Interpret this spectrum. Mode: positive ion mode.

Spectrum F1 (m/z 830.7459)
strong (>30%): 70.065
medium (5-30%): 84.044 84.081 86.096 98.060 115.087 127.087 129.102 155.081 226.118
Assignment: Fragments with one fitting formula: 129.102 C6H13N2O+, 127.087 C6H11N2O+, 115.087 C5H11N2O+, 98.060 C5H8NO+, 86.096 C5H12N+, 84.081 C5H10N+, 84.044 C4H6NO+, 70.065 C4H8N+. Formula: undetermined. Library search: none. RT 221 s.

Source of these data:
Source: Homo sapiens
Acquired on: Q Exactive
Sample metadata: clinical group: cystic fibrosis; treatment: after Trikafta
Dataset: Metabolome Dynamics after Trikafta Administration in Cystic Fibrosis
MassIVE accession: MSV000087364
